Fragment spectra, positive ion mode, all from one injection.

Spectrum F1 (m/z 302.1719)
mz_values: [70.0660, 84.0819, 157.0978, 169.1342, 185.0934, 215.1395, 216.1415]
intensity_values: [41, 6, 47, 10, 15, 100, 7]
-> [M+H]+ of C13H23N3O5; a weak lead is Ser-Pro-Val, CC(C)C(NC(=O)C1CCCN1C(=O)C(N)CO)C(=O)O or something close to it. tR 1.4 min.
Candidates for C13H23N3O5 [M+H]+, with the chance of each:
- 0.33 Ser-Pro-Val, CC(C)C(NC(=O)C1CCCN1C(=O)C(N)CO)C(=O)O
- 0.67 other
Fragment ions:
- 215.1395: C10H19N2O3+
- 185.0934: C8H13N2O3+
- 169.1342: C9H17N2O+
- 157.0978: C7H13N2O2+
- 84.0819: C5H10N+
- 70.0660: C4H8N+

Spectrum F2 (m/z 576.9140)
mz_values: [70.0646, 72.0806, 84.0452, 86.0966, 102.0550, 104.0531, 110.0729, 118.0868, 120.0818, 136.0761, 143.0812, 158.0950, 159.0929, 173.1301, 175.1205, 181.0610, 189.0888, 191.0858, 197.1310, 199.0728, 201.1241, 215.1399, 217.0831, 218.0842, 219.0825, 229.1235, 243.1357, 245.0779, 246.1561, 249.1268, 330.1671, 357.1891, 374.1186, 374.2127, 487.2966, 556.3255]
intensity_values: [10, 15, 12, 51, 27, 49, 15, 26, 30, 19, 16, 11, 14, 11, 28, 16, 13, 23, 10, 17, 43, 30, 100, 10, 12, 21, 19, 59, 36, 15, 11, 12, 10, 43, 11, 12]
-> Low-mass fragments fit 120.0818 C8H10N+, 118.0868 C5H12NO2+, 102.0550 C4H8NO2+, 86.0966 C5H12N+, 84.0452 C4H6NO+, 72.0806 C4H10N+, 70.0646 C4H8N+. tR 3.5 min.

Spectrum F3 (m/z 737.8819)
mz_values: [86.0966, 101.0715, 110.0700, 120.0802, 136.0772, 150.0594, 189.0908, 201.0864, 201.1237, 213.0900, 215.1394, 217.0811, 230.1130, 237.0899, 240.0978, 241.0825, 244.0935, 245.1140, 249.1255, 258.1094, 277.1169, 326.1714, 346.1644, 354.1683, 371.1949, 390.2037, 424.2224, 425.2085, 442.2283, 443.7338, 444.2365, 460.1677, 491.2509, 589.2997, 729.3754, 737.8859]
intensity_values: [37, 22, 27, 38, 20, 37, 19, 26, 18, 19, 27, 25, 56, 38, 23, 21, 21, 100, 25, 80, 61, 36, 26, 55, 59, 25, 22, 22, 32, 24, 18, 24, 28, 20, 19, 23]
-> Low-mass fragments fit 136.0772 C8H10NO+, 101.0715 C4H9N2O+, 86.0966 C5H12N+. tR 3.6 min.

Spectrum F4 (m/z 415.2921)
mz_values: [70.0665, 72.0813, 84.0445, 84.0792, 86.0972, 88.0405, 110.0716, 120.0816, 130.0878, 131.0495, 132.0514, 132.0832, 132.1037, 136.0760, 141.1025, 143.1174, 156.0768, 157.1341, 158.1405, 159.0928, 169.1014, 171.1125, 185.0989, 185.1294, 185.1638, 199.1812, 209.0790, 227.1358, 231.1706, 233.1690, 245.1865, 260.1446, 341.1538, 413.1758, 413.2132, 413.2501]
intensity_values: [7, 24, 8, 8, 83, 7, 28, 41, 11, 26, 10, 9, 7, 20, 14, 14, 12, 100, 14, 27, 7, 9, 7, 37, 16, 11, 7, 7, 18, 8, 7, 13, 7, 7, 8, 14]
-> Tentative composition C20H39N4O5+. tR 3.7 min.
Fragment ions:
- 245.1865: C12H25N2O3+
- 231.1706: C11H23N2O3+
- 227.1358: C6H19N4O5+
- 199.1812: C11H23N2O+
- 185.1294: C9H17N2O2+
- 171.1125: C8H15N2O2+
- 169.1014: C13H13+
- 159.0928: C10H11N2+
- 157.1341: C8H17N2O+
- 156.0768: C6H10N3O2+
- 143.1174: C7H15N2O+
- 141.1025: C7H13N2O+
- 136.0760: C8H10NO+
- 131.0495: C9H7O+
- 130.0878: C6H12NO2+
- 120.0816: C8H10N+
- 110.0716: C5H8N3+
- 88.0405: C3H6NO2+
- 86.0972: C5H12N+
- 84.0445: C4H6NO+
- 72.0813: C4H10N+
- 70.0665: C4H8N+

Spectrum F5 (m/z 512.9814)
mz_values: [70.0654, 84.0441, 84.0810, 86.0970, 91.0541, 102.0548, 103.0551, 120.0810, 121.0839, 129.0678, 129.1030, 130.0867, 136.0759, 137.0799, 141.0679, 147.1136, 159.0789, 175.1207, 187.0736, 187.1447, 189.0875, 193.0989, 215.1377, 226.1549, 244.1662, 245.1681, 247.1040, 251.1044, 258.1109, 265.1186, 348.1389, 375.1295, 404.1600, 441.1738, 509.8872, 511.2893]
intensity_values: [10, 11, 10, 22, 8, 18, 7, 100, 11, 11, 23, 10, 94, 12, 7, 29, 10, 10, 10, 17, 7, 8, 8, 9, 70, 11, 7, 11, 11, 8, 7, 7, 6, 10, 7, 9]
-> Low-mass fragments fit 120.0810 C8H10N+, 103.0551 C8H7+, 102.0548 C4H8NO2+, 91.0541 C7H7+, 86.0970 C5H12N+, 84.0810 C5H10N+, 84.0441 C4H6NO+, 70.0654 C4H8N+. tR 4.1 min.

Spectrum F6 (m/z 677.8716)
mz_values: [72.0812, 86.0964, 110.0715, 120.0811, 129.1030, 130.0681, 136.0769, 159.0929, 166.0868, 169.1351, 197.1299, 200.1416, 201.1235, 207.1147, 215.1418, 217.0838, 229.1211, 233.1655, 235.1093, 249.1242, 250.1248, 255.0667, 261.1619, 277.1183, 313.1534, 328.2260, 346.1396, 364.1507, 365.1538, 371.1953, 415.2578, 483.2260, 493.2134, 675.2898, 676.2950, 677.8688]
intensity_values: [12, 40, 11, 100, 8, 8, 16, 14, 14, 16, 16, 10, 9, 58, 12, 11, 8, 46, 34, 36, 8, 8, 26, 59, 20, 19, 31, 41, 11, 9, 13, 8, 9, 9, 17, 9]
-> Low-mass fragments fit 169.1351 C9H17N2O+, 136.0769 C8H10NO+, 120.0811 C8H10N+, 86.0964 C5H12N+, 72.0812 C4H10N+. tR 4.2 min.

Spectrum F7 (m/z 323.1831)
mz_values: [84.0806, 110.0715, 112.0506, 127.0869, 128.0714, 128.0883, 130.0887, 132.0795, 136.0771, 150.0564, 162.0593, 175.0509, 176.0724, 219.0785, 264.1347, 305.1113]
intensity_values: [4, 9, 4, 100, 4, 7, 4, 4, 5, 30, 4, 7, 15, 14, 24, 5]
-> Tentative composition C14H23N6O3+. tR 0.7 min.
Fragment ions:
- 264.1347: C13H18N3O3+
- 219.0785: C11H11N2O3+
- 176.0724: C10H10NO2+
- 175.0509: C9H7N2O2+
- 150.0564: C8H8NO2+
- 136.0771: C8H10NO+
- 128.0714: C6H10NO2+
- 127.0869: C6H11N2O+
- 112.0506: C4H6N3O+
- 110.0715: C5H8N3+
- 84.0806: C5H10N+

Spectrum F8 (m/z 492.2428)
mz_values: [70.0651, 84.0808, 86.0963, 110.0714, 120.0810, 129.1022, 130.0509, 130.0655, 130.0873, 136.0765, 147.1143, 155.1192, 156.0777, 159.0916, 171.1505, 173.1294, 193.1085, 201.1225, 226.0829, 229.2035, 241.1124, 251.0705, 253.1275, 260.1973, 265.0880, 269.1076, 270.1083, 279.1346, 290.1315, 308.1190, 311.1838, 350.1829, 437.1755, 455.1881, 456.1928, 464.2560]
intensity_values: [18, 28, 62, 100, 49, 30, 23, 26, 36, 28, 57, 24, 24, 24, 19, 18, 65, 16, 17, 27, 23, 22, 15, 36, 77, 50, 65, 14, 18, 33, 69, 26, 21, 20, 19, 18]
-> Low-mass fragments fit 171.1505 C9H19N2O+, 155.1192 C8H15N2O+, 130.0873 C6H12NO2+, 130.0655 C9H8N+, 130.0509 C5H8NO3+, 120.0810 C8H10N+, 110.0714 C5H8N3+, 86.0963 C5H12N+, 84.0808 C5H10N+, 70.0651 C4H8N+. tR 3.3 min.

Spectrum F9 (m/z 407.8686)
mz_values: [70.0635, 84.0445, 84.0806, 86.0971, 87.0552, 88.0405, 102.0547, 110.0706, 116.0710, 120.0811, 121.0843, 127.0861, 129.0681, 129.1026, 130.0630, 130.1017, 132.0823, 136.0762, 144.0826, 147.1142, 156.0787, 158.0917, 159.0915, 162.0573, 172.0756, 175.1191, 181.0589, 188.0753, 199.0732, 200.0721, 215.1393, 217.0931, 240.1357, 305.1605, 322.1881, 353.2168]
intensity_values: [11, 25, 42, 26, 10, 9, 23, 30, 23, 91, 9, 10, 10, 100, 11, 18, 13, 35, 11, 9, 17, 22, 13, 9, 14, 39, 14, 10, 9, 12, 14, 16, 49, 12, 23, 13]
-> Low-mass fragments fit 132.0823 C9H10N+, 120.0811 C8H10N+, 116.0710 C5H10NO2+, 102.0547 C4H8NO2+, 88.0405 C3H6NO2+, 87.0552 C3H7N2O+, 86.0971 C5H12N+, 84.0806 C5H10N+, 84.0445 C4H6NO+. tR 2.9 min.

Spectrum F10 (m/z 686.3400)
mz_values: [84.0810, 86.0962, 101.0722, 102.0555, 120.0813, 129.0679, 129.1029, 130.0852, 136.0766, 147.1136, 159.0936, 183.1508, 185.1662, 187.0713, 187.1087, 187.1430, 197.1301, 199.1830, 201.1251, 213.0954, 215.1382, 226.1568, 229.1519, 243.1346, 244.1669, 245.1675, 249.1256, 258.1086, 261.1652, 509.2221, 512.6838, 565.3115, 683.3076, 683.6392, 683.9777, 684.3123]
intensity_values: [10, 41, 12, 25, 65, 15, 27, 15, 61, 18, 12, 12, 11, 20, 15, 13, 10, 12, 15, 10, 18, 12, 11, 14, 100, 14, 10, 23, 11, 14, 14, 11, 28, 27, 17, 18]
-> Low-mass fragments fit 120.0813 C8H10N+, 102.0555 C4H8NO2+, 101.0722 C4H9N2O+, 86.0962 C5H12N+, 84.0810 C5H10N+. tR 4.1 min.

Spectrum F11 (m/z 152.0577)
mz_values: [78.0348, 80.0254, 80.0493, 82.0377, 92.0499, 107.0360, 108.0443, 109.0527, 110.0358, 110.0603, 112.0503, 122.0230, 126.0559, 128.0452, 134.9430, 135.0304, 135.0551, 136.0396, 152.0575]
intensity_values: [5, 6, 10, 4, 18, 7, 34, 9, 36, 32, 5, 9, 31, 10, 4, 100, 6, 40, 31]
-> Ion formula C5H6N5O+; adduct and structure open. A better scan would help confirm this. tR 0.7 min.
Fragment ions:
- 152.0575: C5H6N5O+ precursor
- 136.0396: C5H4N4O+•
- 135.0304: C5H3N4O+
- 112.0503: C4H6N3O+
- 110.0358: C4H4N3O+
- 108.0443: C4H4N4+•
- 107.0360: C4H3N4+
- 80.0254: C3H2N3+

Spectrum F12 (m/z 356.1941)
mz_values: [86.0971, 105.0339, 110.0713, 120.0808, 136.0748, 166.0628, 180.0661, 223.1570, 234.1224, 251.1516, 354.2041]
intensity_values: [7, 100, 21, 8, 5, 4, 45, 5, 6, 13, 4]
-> Tentative composition C15H26N5O5+. This spectrum alone may not be enough to confirm it. tR 2.8 min.
Fragment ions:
- 251.1516: C12H19N4O2+
- 223.1570: C11H19N4O+
- 180.0661: C9H10NO3+
- 120.0808: C8H10N+
- 110.0713: C5H8N3+
- 105.0339: C7H5O+
- 86.0971: C5H12N+

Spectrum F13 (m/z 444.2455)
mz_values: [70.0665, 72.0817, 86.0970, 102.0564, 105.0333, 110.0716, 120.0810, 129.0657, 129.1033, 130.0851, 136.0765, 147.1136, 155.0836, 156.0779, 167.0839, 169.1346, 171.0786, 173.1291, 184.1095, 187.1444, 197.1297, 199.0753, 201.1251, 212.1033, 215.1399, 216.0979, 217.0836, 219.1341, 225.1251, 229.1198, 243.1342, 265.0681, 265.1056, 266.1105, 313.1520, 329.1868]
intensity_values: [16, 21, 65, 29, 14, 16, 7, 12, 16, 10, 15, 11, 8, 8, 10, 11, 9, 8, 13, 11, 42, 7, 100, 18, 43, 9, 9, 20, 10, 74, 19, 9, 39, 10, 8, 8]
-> Likely formula C19H33N5O7 ([M+H]+, ion C19H34N5O7+). A better scan would help confirm this. tR 2.8 min.
Fragment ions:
- 313.1520: C13H21N4O5+
- 265.1056: C9H17N2O7+
- 243.1342: C11H19N2O4+
- 229.1198: C10H17N2O4+
- 225.1251: C11H17N2O3+
- 219.1341: C9H19N2O4+
- 217.0836: C8H13N2O5+
- 216.0979: C8H14N3O4+
- 215.1399: C10H19N2O3+
- 212.1033: C9H14N3O3+
- 201.1251: C9H17N2O3+
- 199.0753: C13H11O2+
- 197.1297: C10H17N2O2+
- 187.1444: C9H19N2O2+
- 184.1095: C8H14N3O2+
- 173.1291: C8H17N2O2+
- 169.1346: C9H17N2O+
- 156.0779: C6H10N3O2+
- 147.1136: C6H15N2O2+
- 136.0765: C8H10NO+
- 129.1033: C6H13N2O+
- 129.0657: C5H9N2O2+
- 120.0810: C8H10N+
- 110.0716: C5H8N3+
- 105.0333: C7H5O+
- 102.0564: C4H8NO2+
- 86.0970: C5H12N+
- 72.0817: C4H10N+
- 70.0665: C4H8N+

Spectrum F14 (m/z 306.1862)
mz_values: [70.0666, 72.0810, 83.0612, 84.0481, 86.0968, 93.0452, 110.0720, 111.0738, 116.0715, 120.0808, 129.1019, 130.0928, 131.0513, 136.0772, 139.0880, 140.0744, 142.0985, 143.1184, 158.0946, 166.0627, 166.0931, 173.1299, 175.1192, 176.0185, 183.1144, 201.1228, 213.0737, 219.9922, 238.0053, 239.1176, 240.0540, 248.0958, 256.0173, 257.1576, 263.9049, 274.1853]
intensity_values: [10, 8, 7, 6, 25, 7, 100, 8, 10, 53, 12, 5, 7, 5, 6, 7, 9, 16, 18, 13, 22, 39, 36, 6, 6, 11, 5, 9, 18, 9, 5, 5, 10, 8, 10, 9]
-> Low-mass fragments fit 136.0772 C8H10NO+, 120.0808 C8H10N+, 116.0715 C5H10NO2+, 86.0968 C5H12N+, 83.0612 C4H7N2+, 72.0810 C4H10N+. tR 0.9 min.

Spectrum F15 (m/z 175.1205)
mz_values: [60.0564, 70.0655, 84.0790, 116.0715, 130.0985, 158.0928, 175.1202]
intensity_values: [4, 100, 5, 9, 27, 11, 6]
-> Likely Arginine, NC(N)=NCCCC(N)C(=O)O (C6H14N4O2, [M+H]+). tR 0.2 min.
Candidates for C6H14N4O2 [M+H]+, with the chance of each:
- 0.85 Arginine, NC(N)=NCCCC(N)C(=O)O
- 0.15 other
Fragment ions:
- 175.1202: C6H15N4O2+ precursor
- 158.0928: C6H12N3O2+
- 130.0985: C5H12N3O+
- 116.0715: C5H10NO2+ from *CCCC(N)C(=O)O
- 70.0655: C4H8N+

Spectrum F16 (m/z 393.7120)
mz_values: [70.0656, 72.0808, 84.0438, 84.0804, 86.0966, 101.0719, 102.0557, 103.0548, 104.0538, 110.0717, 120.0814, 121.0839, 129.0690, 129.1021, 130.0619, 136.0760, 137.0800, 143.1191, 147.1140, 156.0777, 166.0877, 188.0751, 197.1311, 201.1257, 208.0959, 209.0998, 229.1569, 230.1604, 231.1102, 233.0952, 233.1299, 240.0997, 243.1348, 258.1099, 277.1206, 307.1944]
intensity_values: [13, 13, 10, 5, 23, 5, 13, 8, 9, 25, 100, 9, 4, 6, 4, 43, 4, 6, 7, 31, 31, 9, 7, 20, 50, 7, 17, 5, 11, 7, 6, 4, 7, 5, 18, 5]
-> Low-mass fragments fit 143.1191 C7H15N2O+, 120.0814 C8H10N+, 103.0548 C8H7+, 102.0557 C4H8NO2+, 86.0966 C5H12N+, 72.0808 C4H10N+, 70.0656 C4H8N+. tR 3.3 min.

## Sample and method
Organism: Mus musculus
Acquired on: maXis
Preparation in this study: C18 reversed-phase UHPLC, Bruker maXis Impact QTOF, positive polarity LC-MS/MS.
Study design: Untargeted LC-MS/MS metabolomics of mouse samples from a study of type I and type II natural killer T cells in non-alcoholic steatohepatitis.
Method: C18 reversed-phase UHPLC, positive mode, maXis Impact
Data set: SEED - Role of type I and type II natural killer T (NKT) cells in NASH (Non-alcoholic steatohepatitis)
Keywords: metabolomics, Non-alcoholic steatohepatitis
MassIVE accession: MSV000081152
